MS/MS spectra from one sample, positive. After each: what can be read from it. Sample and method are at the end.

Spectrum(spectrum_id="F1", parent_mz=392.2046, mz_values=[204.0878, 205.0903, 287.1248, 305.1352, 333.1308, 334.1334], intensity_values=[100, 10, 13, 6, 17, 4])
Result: Mass differences fit C3H9N to 333.1308. Ranked ion formulas (unconfirmed): C16H30N3O8+, score 0.16. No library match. tR 4.0 min.

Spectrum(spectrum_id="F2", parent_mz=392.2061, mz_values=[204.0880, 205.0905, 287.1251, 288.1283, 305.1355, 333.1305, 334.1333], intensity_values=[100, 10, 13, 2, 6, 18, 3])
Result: Mass differences fit C3H9N to 333.1305. Ranked ion formulas (unconfirmed): C16H30N3O8+, score 0.10. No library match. tR 4.0 min.

Spectrum(spectrum_id="F3", parent_mz=445.2455, mz_values=[103.0545, 105.0698, 120.0807, 121.0837, 122.0962, 123.0995, 131.0490, 148.0756, 149.0601, 149.0786, 162.0912, 163.0945, 164.1068, 165.1095, 166.0862, 167.0898, 179.1175, 190.0861, 191.0891, 192.0649, 207.1125, 208.0960, 225.1238, 250.1224, 251.1034, 296.1280, 313.1553, 314.1581], intensity_values=[3, 18, 100, 7, 46, 3, 9, 36, 5, 4, 100, 11, 31, 3, 38, 3, 3, 61, 7, 3, 3, 7, 5, 2, 5, 8, 13, 2], annotation=["", "C8H9+", "C8H10N+", "", "C8H12N+", "", "C9H7O+", "C9H10NO+", "C9H9O2+", "", "C10H12NO+", "", "C10H14NO+", "", "C9H12NO2+", "", "", "C11H12NO2+", "", "", "", "", "C11H17N2O3+", "", "C12H15N2O4+", "C18H18NO3+", "C18H21N2O3+", ""])
Result: C23H33N4O5+; most likely C23H32N4O5 as [M+H]+. No structure assigned. tR 2.6 min.
Possible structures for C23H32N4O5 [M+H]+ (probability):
  Radiosumin B, CNC1C=CC(=CC(NC(C)=O)C(=O)NC(C=C2C=CC(NC(C)=O)CC2)C(=O)O)CC1 19%
  none of these 81%

Spectrum(spectrum_id="F4", parent_mz=205.0999, mz_values=[117.0695, 118.0648, 130.0654, 132.0806, 142.0643, 143.0735, 144.0804, 146.0599, 147.0634, 159.0906, 170.0598, 188.0707, 189.0733], intensity_values=[4, 39, 4, 10, 6, 7, 27, 100, 11, 10, 9, 30, 4], annotation=["C9H9+ (C2H4N2O2 lost)", "C8H8N+ (piece *c1c[nH]c2ccccc12)", "C9H8N+ indolylmethyl (quinolinium)", "C9H10N+ (piece *Cc1c[nH]c2ccccc12)", "C10H8N+ (CH5NO2 lost)", "", "C10H10N+ (CH3NO2 lost)", "C9H8NO+ (C2H5NO lost)", "", "", "C11H8NO+ (H2O + NH3 lost)", "C11H10NO2+ (NH3 lost)", ""])
Result: [M+H]+ of C11H12N2O2, probably Tryptophan, NC(Cc1c[nH]c2ccccc12)C(=O)O. Class: Indoles and derivatives. tR 4.7 min.
Possible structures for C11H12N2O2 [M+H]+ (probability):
  Tryptophan, NC(Cc1c[nH]c2ccccc12)C(=O)O 83%
  none of these 17%

Spectrum(spectrum_id="F5", parent_mz=261.1467, mz_values=[84.0445, 86.0604, 86.0965, 87.0995, 102.0548, 114.0550, 130.0500, 131.0539, 132.1021, 133.1051, 142.0501, 152.1078, 169.0856, 170.1175, 197.1295, 198.1129, 199.1152, 244.1186, 245.1213, 261.1455], intensity_values=[12, 3, 24, 2, 5, 4, 49, 3, 100, 10, 17, 8, 9, 7, 2, 54, 7, 27, 5, 6], annotation=["C4H6NO+", "", "C5H12N+", "", "C4H8NO2+", "", "C5H8NO3+", "", "C6H14NO2+", "", "C6H8NO3+", "C9H14NO+", "C9H13O3+ (C2H8N2O2 lost)", "C9H16NO2+ (C2H5NO3 lost)", "", "C10H16NO3+ (CH5NO2 lost)", "", "C11H18NO5+ (NH3 lost)", "", "C11H21N2O5+ (precursor)"])
Result: [M+H]+ of C11H20N2O5; a weak lead is gamma-Glutamylleucine, CC(C)CC(NC(=O)CCC(N)C(=O)O)C(=O)O or something close to it. Class: Carboxylic acids and derivatives. tR 7.1 min.
Possible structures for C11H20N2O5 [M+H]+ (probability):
  gamma-Glutamylleucine, CC(C)CC(NC(=O)CCC(N)C(=O)O)C(=O)O 53%
  gamma-Glu-Ile, CCC(C)C(NC(=O)CCC(N)C(=O)O)C(=O)O 15%
  2-[[(4S)-4-amino-4-carboxybutanoyl]amino]hexanoic acid, CCCCC(NC(=O)CCC(N)C(=O)O)C(=O)O 8%
  none of these 24%

Spectrum(spectrum_id="F6", parent_mz=445.2453, mz_values=[103.0540, 105.0699, 120.0807, 121.0845, 122.0965, 123.0998, 131.0493, 137.0462, 148.0755, 149.0594, 149.0793, 162.0910, 163.0942, 164.1070, 165.1086, 166.0862, 167.0898, 179.1172, 190.0861, 191.0898, 192.0656, 207.1133, 208.0967, 225.1230, 238.0943, 250.1235, 251.1035, 296.1277, 313.1564, 314.1573], intensity_values=[4, 16, 99, 8, 41, 3, 10, 2, 35, 5, 3, 100, 11, 30, 3, 41, 3, 3, 62, 7, 2, 2, 9, 6, 8, 2, 4, 8, 12, 2], annotation=["", "C8H9+", "C8H10N+", "", "C8H12N+", "", "C9H7O+", "", "C9H10NO+", "C9H9O2+", "", "C10H12NO+", "", "C10H14NO+", "", "C9H12NO2+", "", "", "C11H12NO2+", "", "", "", "C11H14NO3+", "C11H17N2O3+", "", "", "", "C18H18NO3+", "C18H21N2O3+", ""])
Result: C23H33N4O5+; most likely C23H32N4O5 as [M+H]+. No structure assigned. tR 3.6 min.
Possible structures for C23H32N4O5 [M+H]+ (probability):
  Radiosumin B, CNC1C=CC(=CC(NC(C)=O)C(=O)NC(C=C2C=CC(NC(C)=O)CC2)C(=O)O)CC1 26%
  none of these 74%

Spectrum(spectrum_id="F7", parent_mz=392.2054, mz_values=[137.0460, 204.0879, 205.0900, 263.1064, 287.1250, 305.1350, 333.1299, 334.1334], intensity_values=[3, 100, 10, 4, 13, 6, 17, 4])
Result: Mass differences fit C3H9N to 333.1299. Ranked ion formulas (unconfirmed): C16H30N3O8+, score 0.26. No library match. tR 2.6 min.

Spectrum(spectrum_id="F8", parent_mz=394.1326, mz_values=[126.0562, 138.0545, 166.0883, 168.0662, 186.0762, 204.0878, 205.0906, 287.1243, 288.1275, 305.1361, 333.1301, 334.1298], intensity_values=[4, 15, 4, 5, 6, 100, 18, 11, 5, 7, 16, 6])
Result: Ranked ion formulas (unconfirmed): C17H25NNaO6S+, score 0.10. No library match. tR 3.4 min.

Spectrum(spectrum_id="F9", parent_mz=261.1471, mz_values=[84.0443, 86.0967, 87.0998, 102.0557, 114.0555, 116.0711, 120.0805, 130.0498, 131.0531, 132.1022, 133.1048, 142.0502, 152.1067, 169.0853, 170.1181, 184.0975, 198.1127, 199.1163, 244.1187, 245.1214, 261.1435], intensity_values=[15, 23, 2, 7, 4, 2, 2, 55, 4, 100, 10, 19, 7, 8, 7, 3, 61, 8, 33, 6, 5], annotation=["C4H6NO+", "C5H12N+", "", "C4H8NO2+", "C5H8NO2+", "", "", "C5H8NO3+", "", "C6H14NO2+", "", "C6H8NO3+", "C9H14NO+", "C9H13O3+ (C2H8N2O2 lost)", "C9H16NO2+ (C2H5NO3 lost)", "", "C10H16NO3+ (CH5NO2 lost)", "", "C11H18NO5+ (NH3 lost)", "", "C11H21N2O5+ (precursor)"])
Result: [M+H]+ of C11H20N2O5; a weak lead is gamma-Glutamylleucine, CC(C)CC(NC(=O)CCC(N)C(=O)O)C(=O)O or something close to it. Class: Carboxylic acids and derivatives. tR 6.9 min.
Possible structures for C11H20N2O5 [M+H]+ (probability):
  gamma-Glutamylleucine, CC(C)CC(NC(=O)CCC(N)C(=O)O)C(=O)O 53%
  gamma-Glu-Ile, CCC(C)C(NC(=O)CCC(N)C(=O)O)C(=O)O 14%
  none of these 33%

Spectrum(spectrum_id="F10", parent_mz=593.3327, mz_values=[140.1072, 266.1868, 291.1833, 309.1935, 501.2713, 543.2922, 544.2952, 561.3039, 562.3055, 593.3293], intensity_values=[12, 21, 5, 6, 19, 44, 13, 100, 24, 20], annotation=["C8H14NO+", "C14H24N3O2+", "C15H23N4O2+", "", "", "C27H39N6O6+ (CH6O2 lost)", "", "C27H41N6O7+ (CH4O lost)", "", "C28H45N6O8+ (precursor)"])
Result: Best ion formula, uncertain: C28H45N6O8+. Class: Carboxylic acids and derivatives. tR 6.3 min.

Spectrum(spectrum_id="F11", parent_mz=205.0993, mz_values=[115.0553, 117.0560, 118.0650, 119.0678, 130.0646, 132.0812, 142.0642, 143.0730, 144.0809, 145.0829, 146.0598, 147.0627, 159.0918, 170.0596, 188.0705, 189.0749], intensity_values=[3, 2, 35, 3, 4, 10, 6, 7, 29, 3, 100, 11, 12, 9, 28, 4], annotation=["", "", "C8H8N+ (piece *c1c[nH]c2ccccc12)", "", "C9H8N+ indolylmethyl (quinolinium)", "C9H10N+ (piece *Cc1c[nH]c2ccccc12)", "", "", "C10H10N+ (CH3NO2 lost)", "", "C9H8NO+ (C2H5NO lost)", "", "C10H11N2+ tryptophan immonium", "C11H8NO+ (H2O + NH3 lost)", "C11H10NO2+ (NH3 lost)", ""])
Result: [M+H]+ of C11H12N2O2, probably Tryptophan, NC(Cc1c[nH]c2ccccc12)C(=O)O. Class: Indoles and derivatives. tR 4.8 min.
Possible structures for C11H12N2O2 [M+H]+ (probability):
  Tryptophan, NC(Cc1c[nH]c2ccccc12)C(=O)O 71%
  none of these 29%

Spectrum(spectrum_id="F12", parent_mz=252.1457, mz_values=[104.1069, 105.1101, 132.1018, 252.1440], intensity_values=[100, 6, 20, 35], annotation=["C5H14NO+", "", "C6H14NO2+", "C10H22NO6+ (precursor)"])
Result: C10H22NO6+; most likely C10H22NO6 as [M]+. No structure assigned. tR 2.3 min.
Possible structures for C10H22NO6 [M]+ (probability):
  C[N+](C)(C)CCOC(=O)C(O)C(O)C(O)CO (in silico) 20%
  none of these 80%

Spectrum(spectrum_id="F13", parent_mz=261.1470, mz_values=[84.0445, 86.0601, 86.0965, 87.0994, 102.0548, 114.0549, 130.0500, 131.0532, 132.1022, 133.1056, 142.0495, 143.0532, 152.1066, 169.0857, 170.1172, 197.1291, 198.1124, 199.1165, 244.1182, 245.1207, 261.1442], intensity_values=[14, 3, 28, 2, 7, 4, 52, 4, 100, 10, 19, 2, 8, 8, 6, 3, 62, 7, 35, 4, 6], annotation=["C4H6NO+", "", "C5H12N+", "", "C4H8NO2+", "", "C5H8NO3+", "", "C6H14NO2+", "", "C6H8NO3+", "", "C9H14NO+", "C9H13O3+ (C2H8N2O2 lost)", "C9H16NO2+ (C2H5NO3 lost)", "", "C10H16NO3+ (CH5NO2 lost)", "", "C11H18NO5+ (NH3 lost)", "", "C11H21N2O5+ (precursor)"])
Result: [M+H]+ of C11H20N2O5; a weak lead is gamma-Glutamylleucine, CC(C)CC(NC(=O)CCC(N)C(=O)O)C(=O)O or something close to it. tR 6.7 min.
Possible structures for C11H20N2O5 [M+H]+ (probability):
  gamma-Glutamylleucine, CC(C)CC(NC(=O)CCC(N)C(=O)O)C(=O)O 53%
  gamma-Glu-Ile, CCC(C)C(NC(=O)CCC(N)C(=O)O)C(=O)O 14%
  none of these 33%

Spectrum(spectrum_id="F14", parent_mz=276.1097, mz_values=[96.0445, 98.0607, 118.0873, 126.0544, 138.0549, 139.0588, 144.0654, 168.0647, 186.0764], intensity_values=[9, 9, 12, 29, 100, 9, 30, 10, 6], annotation=["C5H6NO+", "C5H8NO+", "C5H12NO2+", "C6H8NO2+", "C7H8NO2+", "", "C6H10NO3+", "C8H10NO3+", "C8H12NO4+ (C3H6O3 lost)"])
Result: [M+H-H2O]+ of C11H19NO8, probably N-Acetylmuramic Acid, CC(=O)NC1C(O)OC(CO)C(O)C1OC(C)C(=O)O. Class: Organooxygen compounds. tR 3.4 min.
Possible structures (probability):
  N-Acetylmuramic Acid, CC(=O)NC1C(O)OC(CO)C(O)C1OC(C)C(=O)O as [M+H-H2O]+ 76%
  CC(O)=NC1C2OCC(O2)C(O)C1OC(C)C(=O)O as [M+H]+ 13%
  none of these 11%

Spectrum(spectrum_id="F15", parent_mz=445.2462, mz_values=[103.0542, 105.0698, 120.0808, 121.0839, 122.0963, 123.0998, 131.0489, 148.0755, 149.0595, 149.0785, 162.0912, 163.0945, 164.1068, 165.1101, 166.0860, 167.0894, 179.1175, 190.0862, 191.0893, 192.0651, 207.1132, 208.0967, 225.1233, 250.1230, 251.1028, 296.1273, 313.1549, 314.1573], intensity_values=[4, 16, 98, 7, 42, 3, 7, 37, 5, 3, 100, 11, 29, 3, 37, 4, 2, 59, 6, 3, 2, 6, 5, 2, 4, 7, 12, 2], annotation=["", "C8H9+", "C8H10N+", "", "C8H12N+", "", "C9H7O+", "C9H10NO+", "C9H9O2+", "", "C10H12NO+", "", "C10H14NO+", "", "C9H12NO2+", "", "", "C11H12NO2+", "", "", "", "C11H14NO3+", "C11H17N2O3+", "", "C12H15N2O4+", "", "C18H21N2O3+", ""])
Result: C23H33N4O5+; most likely C23H32N4O5 as [M+H]+. No structure assigned. tR 3.7 min.
Possible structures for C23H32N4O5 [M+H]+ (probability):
  Radiosumin B, CNC1C=CC(=CC(NC(C)=O)C(=O)NC(C=C2C=CC(NC(C)=O)CC2)C(=O)O)CC1 26%
  none of these 74%

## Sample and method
Source given for the study: freshwater phytoplankton environmental sample
Acquired on: impact
Material: plankton net biomass from pond surface water
Method: C18 reversed-phase, ESI positive, Bruker Impact HD QTOF
Setting: eutrophic fishpond
Extract: 75% methanol in water
Data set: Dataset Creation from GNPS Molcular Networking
